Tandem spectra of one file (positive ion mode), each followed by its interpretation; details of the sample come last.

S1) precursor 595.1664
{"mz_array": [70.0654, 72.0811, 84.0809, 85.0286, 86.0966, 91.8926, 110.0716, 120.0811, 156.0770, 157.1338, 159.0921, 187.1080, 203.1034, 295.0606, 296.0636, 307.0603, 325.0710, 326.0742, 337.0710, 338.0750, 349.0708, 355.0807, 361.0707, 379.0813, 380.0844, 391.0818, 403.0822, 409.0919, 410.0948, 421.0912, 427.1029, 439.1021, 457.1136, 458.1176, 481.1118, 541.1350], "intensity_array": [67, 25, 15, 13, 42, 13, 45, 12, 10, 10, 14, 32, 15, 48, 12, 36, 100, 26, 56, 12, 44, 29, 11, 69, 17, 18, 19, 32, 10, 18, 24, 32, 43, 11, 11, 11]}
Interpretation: Mass differences fit 3 H2O to 541.1350. Low-mass fragments fit 110.0716 C5H8N3+, 86.0966 C5H12N+, 70.0654 C4H8N+. Commonly read as 110.0716 (histidine immonium), 86.0966 (leucine or isoleucine immonium), 70.0654 (proline immonium), though other structures fit. Retention 2.5 min.

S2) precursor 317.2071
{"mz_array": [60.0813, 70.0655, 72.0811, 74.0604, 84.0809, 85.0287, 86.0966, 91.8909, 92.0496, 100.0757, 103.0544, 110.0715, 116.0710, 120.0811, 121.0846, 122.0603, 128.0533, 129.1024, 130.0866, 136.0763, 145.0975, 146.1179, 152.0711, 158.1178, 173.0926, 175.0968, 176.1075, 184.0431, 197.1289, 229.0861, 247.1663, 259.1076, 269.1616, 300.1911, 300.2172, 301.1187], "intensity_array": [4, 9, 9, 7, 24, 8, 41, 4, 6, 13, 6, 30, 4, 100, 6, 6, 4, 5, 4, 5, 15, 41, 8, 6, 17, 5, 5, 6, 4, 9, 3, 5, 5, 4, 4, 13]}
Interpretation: Best ion formula, uncertain: C15H29N2O5+. This ion alone may not settle the call. Retention 2.4 min.

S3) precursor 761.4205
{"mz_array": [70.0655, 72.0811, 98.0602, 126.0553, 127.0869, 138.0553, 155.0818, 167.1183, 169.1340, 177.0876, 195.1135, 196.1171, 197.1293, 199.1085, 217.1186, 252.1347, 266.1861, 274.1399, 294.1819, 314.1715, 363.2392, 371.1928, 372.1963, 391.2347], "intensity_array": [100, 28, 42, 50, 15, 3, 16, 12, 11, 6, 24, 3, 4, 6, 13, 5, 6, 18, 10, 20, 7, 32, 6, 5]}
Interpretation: Low-mass fragments fit 126.0553 C6H8NO2+, 98.0602 C5H8NO+, 70.0655 C4H8N+. Commonly read as 70.0655 (proline immonium), though other structures fit. Retention 2.3 min.

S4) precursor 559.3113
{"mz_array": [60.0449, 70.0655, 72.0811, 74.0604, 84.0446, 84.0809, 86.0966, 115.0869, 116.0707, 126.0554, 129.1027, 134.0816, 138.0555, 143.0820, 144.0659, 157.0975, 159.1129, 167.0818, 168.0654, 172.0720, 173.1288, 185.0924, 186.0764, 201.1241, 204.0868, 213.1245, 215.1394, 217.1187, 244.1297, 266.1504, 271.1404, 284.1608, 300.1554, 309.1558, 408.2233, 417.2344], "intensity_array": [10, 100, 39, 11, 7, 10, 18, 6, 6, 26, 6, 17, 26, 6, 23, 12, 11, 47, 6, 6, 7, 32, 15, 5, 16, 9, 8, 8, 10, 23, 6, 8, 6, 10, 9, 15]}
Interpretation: Low-mass fragments fit 167.0818 C8H11N2O2+, 72.0811 C4H10N+, 70.0655 C4H8N+. Commonly read as 70.0655 (proline immonium), though other structures fit. Retention 2.1 min.

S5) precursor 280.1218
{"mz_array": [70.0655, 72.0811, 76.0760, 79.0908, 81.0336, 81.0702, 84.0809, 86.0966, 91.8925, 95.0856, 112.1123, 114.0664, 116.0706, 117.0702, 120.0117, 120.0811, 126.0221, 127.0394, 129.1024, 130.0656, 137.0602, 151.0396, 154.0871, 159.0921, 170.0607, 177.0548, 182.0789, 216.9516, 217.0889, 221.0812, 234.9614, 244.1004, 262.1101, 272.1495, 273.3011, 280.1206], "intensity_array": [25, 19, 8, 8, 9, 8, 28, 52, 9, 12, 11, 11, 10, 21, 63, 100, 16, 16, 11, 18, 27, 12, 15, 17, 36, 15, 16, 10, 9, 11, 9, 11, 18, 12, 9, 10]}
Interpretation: Likely formula C11H21NO5S ([M+H]+, ion C11H22NO5S+). Class: Carboxylic acids and derivatives. A better scan would help confirm this. Retention 2.4 min.
Possible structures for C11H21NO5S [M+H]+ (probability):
- CCCCCC(O)C(SCC(N)C(=O)O)C(=O)O (in silico): 0.12
- something else: 0.88

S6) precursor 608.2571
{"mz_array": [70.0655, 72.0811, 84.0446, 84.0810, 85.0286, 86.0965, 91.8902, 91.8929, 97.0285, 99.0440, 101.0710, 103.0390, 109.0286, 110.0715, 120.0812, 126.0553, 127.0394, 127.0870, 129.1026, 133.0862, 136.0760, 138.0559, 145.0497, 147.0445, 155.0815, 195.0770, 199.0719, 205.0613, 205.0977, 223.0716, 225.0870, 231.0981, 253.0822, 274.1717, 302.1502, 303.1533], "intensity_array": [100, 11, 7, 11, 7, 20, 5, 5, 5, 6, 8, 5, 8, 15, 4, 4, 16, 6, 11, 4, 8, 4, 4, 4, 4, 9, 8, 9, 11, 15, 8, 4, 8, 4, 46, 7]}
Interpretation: Low-mass fragments fit 127.0394 C6H7O3+, 86.0965 C5H12N+, 70.0655 C4H8N+. Commonly read as 86.0965 (leucine or isoleucine immonium), 70.0655 (proline immonium), though other structures fit. Retention 2.5 min.

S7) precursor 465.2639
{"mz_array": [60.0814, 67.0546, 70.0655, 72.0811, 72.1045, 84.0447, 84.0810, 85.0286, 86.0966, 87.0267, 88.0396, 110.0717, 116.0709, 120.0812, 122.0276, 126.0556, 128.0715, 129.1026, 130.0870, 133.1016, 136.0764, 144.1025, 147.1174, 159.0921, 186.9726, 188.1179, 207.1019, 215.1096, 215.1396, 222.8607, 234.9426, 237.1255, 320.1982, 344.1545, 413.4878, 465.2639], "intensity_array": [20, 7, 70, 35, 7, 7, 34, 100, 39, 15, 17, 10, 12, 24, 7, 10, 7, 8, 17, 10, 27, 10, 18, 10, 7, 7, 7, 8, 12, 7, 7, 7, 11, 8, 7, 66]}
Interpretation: Low-mass fragments fit 86.0966 C5H12N+, 85.0286 C4H5O2+, 70.0655 C4H8N+. Commonly read as 86.0966 (leucine or isoleucine immonium), 85.0286 (the acylcarnitine marker), 70.0655 (proline immonium), though other structures fit. Retention 2.5 min.

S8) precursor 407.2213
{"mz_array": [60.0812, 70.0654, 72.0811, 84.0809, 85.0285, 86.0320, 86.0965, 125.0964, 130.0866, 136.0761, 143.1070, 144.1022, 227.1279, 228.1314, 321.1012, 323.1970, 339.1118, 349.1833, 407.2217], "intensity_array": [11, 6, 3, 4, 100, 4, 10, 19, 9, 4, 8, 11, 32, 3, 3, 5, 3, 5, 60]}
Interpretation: Fragments: 227.1279 C12H19O4+, 85.0285 C4H5O2+. Likely formula C18H34N2O6S ([M+H]+, ion C18H35N2O6S+). Retention 2.4 min.
Possible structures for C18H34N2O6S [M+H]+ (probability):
- CCCCCC(CC(=O)OC(CC(=O)[O-])C[N+](C)(C)C)SCC(N)C(=O)O (in silico): 0.19
- something else: 0.81

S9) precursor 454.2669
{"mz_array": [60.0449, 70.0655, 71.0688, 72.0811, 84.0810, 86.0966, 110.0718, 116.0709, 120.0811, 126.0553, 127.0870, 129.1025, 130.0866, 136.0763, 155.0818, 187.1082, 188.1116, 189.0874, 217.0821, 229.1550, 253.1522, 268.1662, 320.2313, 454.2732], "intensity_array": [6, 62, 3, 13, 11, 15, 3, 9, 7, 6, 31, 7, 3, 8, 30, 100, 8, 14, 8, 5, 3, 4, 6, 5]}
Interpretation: Best ion formula, uncertain: C21H36N5O6+. This ion alone may not settle the call. Retention 2.2 min.

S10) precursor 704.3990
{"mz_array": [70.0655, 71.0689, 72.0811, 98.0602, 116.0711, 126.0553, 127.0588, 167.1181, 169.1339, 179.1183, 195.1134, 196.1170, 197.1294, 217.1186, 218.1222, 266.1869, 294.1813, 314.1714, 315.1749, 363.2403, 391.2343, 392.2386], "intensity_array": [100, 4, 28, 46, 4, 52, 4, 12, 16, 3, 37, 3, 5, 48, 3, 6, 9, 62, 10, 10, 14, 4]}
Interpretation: Low-mass fragments fit 126.0553 C6H8NO2+, 98.0602 C5H8NO+, 70.0655 C4H8N+. Commonly read as 70.0655 (proline immonium), though other structures fit. Retention 2.3 min.

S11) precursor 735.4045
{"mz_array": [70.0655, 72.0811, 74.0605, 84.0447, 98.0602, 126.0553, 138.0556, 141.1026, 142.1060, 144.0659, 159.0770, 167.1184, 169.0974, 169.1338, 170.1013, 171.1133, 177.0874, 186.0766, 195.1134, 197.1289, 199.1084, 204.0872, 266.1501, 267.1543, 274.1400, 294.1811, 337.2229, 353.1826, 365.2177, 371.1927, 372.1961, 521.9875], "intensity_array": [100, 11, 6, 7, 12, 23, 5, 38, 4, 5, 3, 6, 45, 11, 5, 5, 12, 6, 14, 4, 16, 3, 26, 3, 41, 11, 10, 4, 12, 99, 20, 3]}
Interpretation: Peaks explained: 274.1400 C11H20N3O5+, 266.1501 C13H20N3O3+, 169.0974 C8H13N2O2+, 141.1026 C7H13N2O+, 126.0553 C6H8NO2+, 70.0655 C4H8N+. Likely formula C34H54N8O10 ([M+H]+, ion C34H55N8O10+). Class: Polypeptides. Retention 2.2 min.
Possible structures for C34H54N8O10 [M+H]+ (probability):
- CC(N)C(=O)N1CCCC1C(=O)N1CCCC1C(=O)NC(C(=O)N1CCCC1C(=O)N1CCCC1C(=O)NC(C(=O)NCC(=O)O)C(C)O)C(C)C (in silico): 0.12
- something else: 0.88

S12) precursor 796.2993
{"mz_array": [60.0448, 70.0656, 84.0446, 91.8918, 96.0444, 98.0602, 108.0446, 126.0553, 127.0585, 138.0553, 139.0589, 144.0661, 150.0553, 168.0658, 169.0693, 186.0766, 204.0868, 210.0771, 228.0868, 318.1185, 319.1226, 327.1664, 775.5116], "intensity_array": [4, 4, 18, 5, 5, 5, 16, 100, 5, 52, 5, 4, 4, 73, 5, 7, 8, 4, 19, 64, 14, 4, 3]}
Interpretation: Low-mass fragments fit 168.0658 C8H10NO3+, 138.0553 C7H8NO2+, 126.0553 C6H8NO2+. Retention 2.2 min.

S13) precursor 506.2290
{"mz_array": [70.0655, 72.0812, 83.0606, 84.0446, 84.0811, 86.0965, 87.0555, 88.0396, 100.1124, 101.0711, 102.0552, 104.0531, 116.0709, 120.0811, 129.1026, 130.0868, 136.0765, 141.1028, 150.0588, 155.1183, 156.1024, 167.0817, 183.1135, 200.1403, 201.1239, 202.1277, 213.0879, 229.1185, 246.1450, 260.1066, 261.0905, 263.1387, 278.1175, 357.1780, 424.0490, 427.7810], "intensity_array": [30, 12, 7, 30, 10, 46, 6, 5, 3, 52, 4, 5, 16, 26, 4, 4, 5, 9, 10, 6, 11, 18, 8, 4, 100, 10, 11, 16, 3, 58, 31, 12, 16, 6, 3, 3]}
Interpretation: Tentative formulas, best first: C28H32N3O6+ (score 0.32, explains 93%). Low-mass fragments fit 101.0711 C4H9N2O+, 86.0965 C5H12N+, 84.0446 C4H6NO+. Commonly read as 86.0965 (leucine or isoleucine immonium), 84.0446 (glutamate or glutamine fragment), though other structures fit. Retention 2.4 min.

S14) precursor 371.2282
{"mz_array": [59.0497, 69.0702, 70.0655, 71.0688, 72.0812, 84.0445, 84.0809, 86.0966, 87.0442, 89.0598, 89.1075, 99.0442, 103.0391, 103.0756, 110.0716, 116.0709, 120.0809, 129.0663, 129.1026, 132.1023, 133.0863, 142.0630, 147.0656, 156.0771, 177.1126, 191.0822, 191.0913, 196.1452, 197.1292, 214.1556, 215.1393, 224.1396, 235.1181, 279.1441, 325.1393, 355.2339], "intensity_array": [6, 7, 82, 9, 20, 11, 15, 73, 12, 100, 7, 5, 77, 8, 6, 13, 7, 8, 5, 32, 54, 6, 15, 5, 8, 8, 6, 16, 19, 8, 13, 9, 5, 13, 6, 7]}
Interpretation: Low-mass fragments fit 103.0391 C4H7O3+, 89.0598 C4H9O2+, 70.0655 C4H8N+. Commonly read as 89.0598 (polyethylene glycol unit), 70.0655 (proline immonium), though other structures fit. Retention 2.4 min.

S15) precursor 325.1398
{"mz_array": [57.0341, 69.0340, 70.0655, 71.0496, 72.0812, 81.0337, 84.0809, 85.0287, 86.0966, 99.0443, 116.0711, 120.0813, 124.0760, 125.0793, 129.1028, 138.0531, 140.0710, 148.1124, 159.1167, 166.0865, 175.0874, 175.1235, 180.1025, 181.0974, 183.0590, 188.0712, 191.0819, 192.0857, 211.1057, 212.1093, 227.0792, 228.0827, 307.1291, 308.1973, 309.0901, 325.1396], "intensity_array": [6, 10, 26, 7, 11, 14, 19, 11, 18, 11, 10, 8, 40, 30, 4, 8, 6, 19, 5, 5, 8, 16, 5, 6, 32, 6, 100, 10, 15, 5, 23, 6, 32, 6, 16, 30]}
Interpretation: Likely formula C15H20N2O6 ([M+H]+, ion C15H21N2O6+). Retention 2.4 min.
Possible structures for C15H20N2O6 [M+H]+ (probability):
- Quinoxalinedione + 2Methyl +, Cc1cc2[nH]c(=O)c(=O)n(CC(O)C(O)C(O)CO)c2cc1C: 0.20
- Cc1cc2[nH]c(=O)c(=O)n(C(O)C(O)C(O)CCO)c2cc1C (in silico): 0.09
- something else: 0.71

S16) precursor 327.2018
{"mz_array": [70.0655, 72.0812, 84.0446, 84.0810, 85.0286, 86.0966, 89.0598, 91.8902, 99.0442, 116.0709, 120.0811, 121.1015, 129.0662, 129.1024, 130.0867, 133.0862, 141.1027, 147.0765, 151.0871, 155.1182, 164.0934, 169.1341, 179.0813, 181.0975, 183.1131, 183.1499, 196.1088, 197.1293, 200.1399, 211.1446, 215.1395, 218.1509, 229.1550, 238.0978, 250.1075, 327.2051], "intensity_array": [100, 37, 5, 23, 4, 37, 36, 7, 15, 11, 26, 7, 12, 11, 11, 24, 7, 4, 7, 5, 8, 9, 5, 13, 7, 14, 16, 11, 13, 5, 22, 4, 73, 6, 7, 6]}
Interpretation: Low-mass fragments fit 86.0966 C5H12N+, 72.0812 C4H10N+, 70.0655 C4H8N+. Commonly read as 86.0966 (leucine or isoleucine immonium), 70.0655 (proline immonium), though other structures fit. Retention 2.3 min.

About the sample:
Organism: Homo sapiens
MS platform: Q Exactive
Study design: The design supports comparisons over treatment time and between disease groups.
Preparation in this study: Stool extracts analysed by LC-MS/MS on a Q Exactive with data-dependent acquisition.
Sample: time: week 0; clinical group: inflammatory bowel disease; material: feces
Title: Untargeted Metabolomics Samples UCSD
